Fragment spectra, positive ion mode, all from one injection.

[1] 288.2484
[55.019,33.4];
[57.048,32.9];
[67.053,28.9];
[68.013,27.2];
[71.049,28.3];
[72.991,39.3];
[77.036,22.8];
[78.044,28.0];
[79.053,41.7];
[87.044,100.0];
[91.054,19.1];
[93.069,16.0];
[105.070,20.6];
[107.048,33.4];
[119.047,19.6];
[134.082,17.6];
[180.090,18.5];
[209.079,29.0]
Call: Fragments with one fitting formula: 87.044 C4H7O2+, 72.991 C2HO3+, 68.013 C3H2NO+, 55.019 C3H3O+. tR 112 s.

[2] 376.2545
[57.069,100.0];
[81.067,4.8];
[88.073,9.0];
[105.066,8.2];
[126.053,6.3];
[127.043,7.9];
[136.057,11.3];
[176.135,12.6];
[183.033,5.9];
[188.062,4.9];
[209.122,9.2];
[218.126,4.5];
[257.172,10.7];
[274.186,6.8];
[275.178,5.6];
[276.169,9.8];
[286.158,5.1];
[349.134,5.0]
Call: [M+H]+ of C21H33N3O3; best candidate, uncertain: CC(C)(C)C(=O)Nc1cc(NC(=O)C(C)(C)C)cc(NC(=O)C(C)(C)C)c1. A better scan would help confirm this. tR 129 s.
Possible structures for C21H33N3O3 [M+H]+ (probability): 0.60 CC(C)(C)C(=O)Nc1cc(NC(=O)C(C)(C)C)cc(NC(=O)C(C)(C)C)c1; 0.40 none of these
Peak formulas, by exact mass: 57.069 C4H9+; 105.066 C3H9N2O2+; 218.126 C12H16N3O+; 276.169 C15H22N3O2+

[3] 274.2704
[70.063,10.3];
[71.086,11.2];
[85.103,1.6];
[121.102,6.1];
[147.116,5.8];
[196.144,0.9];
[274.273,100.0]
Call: Composition C16H36NO2+; not identified further. A better scan would help confirm this. tR 118 s.

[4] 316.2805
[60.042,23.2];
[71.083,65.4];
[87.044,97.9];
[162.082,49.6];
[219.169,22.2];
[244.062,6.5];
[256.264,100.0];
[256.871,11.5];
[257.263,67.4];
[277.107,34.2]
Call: Composition C18H38NO3+; not identified further. A better scan would help confirm this. Much of the strong signal is not assigned to this ion. tR 128 s.

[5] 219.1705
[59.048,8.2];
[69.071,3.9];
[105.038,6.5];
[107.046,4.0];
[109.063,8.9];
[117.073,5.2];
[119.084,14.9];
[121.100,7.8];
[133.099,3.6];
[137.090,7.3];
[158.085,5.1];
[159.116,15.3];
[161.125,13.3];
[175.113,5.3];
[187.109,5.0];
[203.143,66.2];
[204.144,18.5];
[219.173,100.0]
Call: Fragments with one fitting formula: 69.071 C5H9+, 59.048 C3H7O+. tR 107 s.

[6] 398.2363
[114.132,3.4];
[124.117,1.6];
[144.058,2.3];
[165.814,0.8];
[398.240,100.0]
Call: Best ion formula, uncertain: C21H33N3NaO3+. Another ion of the same compound would help confirm this. tR 127 s.

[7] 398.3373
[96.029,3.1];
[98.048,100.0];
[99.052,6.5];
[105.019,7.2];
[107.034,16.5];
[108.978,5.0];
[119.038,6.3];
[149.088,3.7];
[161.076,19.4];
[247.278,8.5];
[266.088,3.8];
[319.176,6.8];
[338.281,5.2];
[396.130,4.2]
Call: Best ion formula, uncertain: C27H44NO+. A better scan would help confirm this. tR 124 s.

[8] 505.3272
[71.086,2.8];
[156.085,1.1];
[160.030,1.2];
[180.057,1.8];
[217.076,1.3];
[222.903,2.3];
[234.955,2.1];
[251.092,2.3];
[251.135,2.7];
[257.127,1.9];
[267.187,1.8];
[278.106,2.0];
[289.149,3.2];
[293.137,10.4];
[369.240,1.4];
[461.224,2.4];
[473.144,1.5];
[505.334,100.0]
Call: Best ion formula, uncertain: C24H50NaO9+. Another ion of the same compound would help confirm this. tR 109 s.

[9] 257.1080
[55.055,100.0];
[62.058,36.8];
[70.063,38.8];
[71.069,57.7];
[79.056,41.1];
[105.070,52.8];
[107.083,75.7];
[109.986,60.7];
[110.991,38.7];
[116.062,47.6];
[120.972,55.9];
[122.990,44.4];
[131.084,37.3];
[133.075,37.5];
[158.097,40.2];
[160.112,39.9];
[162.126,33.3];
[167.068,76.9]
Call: Fragments with one fitting formula: 55.055 C4H7+. tR 115 s.

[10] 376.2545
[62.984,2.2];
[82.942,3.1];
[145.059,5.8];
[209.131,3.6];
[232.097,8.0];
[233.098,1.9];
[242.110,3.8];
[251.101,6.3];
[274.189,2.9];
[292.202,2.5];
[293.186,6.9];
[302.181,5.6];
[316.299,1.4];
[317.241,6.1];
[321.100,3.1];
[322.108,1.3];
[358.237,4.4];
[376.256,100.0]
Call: Best ion formula, uncertain: C21H34N3O3+. A better scan would help confirm this. tR 128 s.

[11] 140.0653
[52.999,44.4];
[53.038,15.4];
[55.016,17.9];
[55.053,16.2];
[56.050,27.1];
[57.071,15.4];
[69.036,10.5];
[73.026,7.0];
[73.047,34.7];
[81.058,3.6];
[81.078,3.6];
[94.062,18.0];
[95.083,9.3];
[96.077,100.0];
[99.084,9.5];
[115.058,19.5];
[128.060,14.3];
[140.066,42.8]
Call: Mass differences fit CO2 to 96.077. tR 108 s.

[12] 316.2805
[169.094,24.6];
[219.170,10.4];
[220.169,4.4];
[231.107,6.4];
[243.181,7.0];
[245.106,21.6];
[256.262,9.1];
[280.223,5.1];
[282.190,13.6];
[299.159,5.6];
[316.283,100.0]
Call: Composition C18H38NO3+; not identified further. A better scan would help confirm this. tR 128 s.

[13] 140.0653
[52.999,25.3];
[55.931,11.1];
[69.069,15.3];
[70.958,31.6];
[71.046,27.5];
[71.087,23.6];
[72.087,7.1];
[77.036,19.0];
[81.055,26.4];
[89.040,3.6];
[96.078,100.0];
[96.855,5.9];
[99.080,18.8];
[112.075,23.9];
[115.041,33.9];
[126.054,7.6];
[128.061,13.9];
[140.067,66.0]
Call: Fragments with one fitting formula: 69.069 C5H9+. tR 105 s.

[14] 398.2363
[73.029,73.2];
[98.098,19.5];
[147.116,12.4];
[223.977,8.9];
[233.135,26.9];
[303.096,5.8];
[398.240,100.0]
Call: [M+Na]+ of C21H33N3O3; best candidate, uncertain: CC(C)(C)C(=O)Nc1cc(NC(=O)C(C)(C)C)cc(NC(=O)C(C)(C)C)c1. Another ion of the same compound would help confirm this. tR 127 s.
Peak formulas, by exact mass: 73.029 C3H5O2+; 147.116 C11H15+; 398.240 precursor

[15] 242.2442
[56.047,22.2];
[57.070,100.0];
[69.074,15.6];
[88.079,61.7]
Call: Best ion formula, uncertain: C15H32NO+. A better scan would help confirm this. tR 120 s.
Peak formulas, by exact mass: 57.070 C4H9+

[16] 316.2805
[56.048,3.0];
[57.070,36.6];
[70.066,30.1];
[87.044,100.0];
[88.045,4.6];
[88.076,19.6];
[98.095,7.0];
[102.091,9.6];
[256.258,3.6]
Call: Best ion formula, uncertain: C18H38NO3+. A better scan would help confirm this. tR 127 s.
Peak formulas, by exact mass: 57.070 C4H9+; 70.066 C4H8N+; 87.044 C4H7O2+; 88.076 C4H10NO+; 98.095 C6H12N+; 102.091 C5H12NO+

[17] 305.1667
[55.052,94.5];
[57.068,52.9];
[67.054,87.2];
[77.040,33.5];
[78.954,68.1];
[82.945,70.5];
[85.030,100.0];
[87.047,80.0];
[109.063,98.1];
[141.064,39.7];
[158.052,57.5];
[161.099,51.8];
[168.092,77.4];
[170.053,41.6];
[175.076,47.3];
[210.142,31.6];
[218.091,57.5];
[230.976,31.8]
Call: Fragments with one fitting formula: 67.054 C5H7+, 57.068 C4H9+. tR 114 s.

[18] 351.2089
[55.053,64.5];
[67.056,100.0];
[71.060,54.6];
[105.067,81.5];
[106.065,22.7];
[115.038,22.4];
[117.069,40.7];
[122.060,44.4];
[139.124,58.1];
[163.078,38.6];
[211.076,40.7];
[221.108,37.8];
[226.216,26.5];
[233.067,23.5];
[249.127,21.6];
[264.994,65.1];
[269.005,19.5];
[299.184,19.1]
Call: Fragments with one fitting formula: 106.065 C7H8N+, 71.060 C3H7N2+, 55.053 C4H7+. tR 106 s.

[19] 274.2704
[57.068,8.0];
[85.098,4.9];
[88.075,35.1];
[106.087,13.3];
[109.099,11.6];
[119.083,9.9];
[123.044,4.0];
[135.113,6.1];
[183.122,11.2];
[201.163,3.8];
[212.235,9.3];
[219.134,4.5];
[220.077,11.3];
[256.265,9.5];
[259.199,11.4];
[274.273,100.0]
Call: C16H36NO2+; most likely C16H35NO2 as [M+H]+. No structure assigned. A better scan would help confirm this. tR 118 s.
Possible structures (probability): 0.32 Lauryldiethanolamine, CCCCCCCCCCCCN(CCO)CCO as [M+H]+; 0.05 Palmitic acid, CCCCCCCCCCCCCCCC(=O)O as [M+NH4]+; 0.63 none of these
Peak formulas, by exact mass: 57.068 C4H9+; 88.075 C4H10NO+; 106.087 C4H12NO2+; 109.099 C8H13+; 212.235 C14H30N+ (loss of C2H6O2); 256.265 C16H34NO+ (loss of H2O); 274.273 precursor

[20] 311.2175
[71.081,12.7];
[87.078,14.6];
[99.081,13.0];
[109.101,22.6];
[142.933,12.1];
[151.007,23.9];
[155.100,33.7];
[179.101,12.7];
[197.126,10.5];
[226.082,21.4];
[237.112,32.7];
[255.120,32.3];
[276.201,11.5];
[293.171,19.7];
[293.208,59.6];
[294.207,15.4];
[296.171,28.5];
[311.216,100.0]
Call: Mass differences fit H2O to 293.208. tR 122 s.

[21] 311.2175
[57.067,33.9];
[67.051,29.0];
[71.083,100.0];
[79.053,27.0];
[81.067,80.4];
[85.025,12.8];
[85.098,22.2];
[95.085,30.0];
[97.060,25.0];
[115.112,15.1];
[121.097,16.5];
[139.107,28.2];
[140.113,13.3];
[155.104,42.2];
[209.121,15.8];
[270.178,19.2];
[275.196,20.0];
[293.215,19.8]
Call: Composition C18H31O4+; not identified further. A better scan would help confirm this. Much of the strong signal is not assigned to this ion. tR 122 s.

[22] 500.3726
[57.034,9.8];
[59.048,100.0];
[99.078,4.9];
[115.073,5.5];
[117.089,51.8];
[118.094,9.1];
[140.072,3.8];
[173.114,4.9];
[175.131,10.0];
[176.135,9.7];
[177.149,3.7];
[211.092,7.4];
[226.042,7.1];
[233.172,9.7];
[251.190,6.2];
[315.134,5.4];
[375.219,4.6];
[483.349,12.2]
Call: Likely PPG (8), CC(O)COC(C)COC(C)COC(C)COC(C)COC(C)COC(C)COC(C)CO or a close isomer (C24H50O9, [M+NH4]+). Class: Organooxygen compounds. A better scan would help confirm this. tR 110 s.
Possible structures for C24H50O9 [M+NH4]+ (probability): 0.37 PPG (8), CC(O)COC(C)COC(C)COC(C)COC(C)COC(C)COC(C)COC(C)CO; 0.06 CC(O)COC(C)COC(C)COC(C)COCC(C)OCC(C)OCC(C)OCC(C)O; 0.03 OCCCOCCCOCCCOCCCOCCCOCCCOCCCOCCCO; 0.54 none of these
Peak formulas, by exact mass: 57.034 C3H5O+; 59.048 C3H7O+; 175.131 C9H19O3+; 233.172 C12H25O4+; 483.349 C24H51O9+ (loss of NH3)

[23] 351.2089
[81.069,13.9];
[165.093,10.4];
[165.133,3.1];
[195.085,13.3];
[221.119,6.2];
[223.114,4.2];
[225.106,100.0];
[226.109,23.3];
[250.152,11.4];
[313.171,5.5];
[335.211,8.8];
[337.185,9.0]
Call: Candidate ion formulas, none certain: C19H31N2O2S+ (score 0.23, explains 69%). tR 117 s.

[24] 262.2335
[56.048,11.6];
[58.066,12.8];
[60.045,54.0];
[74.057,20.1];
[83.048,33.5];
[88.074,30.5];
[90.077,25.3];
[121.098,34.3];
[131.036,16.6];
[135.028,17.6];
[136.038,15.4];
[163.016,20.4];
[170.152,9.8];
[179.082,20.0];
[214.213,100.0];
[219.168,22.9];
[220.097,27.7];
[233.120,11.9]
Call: Fragments with one fitting formula: 88.074 C4H10NO+, 60.045 C2H6NO+, 58.066 C3H8N+, 56.048 C3H6N+. tR 105 s.

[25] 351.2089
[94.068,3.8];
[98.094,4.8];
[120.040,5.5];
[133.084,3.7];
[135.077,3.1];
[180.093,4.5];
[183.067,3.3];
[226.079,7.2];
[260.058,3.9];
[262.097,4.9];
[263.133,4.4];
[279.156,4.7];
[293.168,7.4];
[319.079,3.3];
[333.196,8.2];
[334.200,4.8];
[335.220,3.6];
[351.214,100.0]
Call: Mass differences fit H2O to 333.196. tR 107 s.

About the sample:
Species: Antarctic bacteria
Acquired on: Agilent QTOF
Treatment: sodium nitroprusside (SNP)
Medium: SCA
Study: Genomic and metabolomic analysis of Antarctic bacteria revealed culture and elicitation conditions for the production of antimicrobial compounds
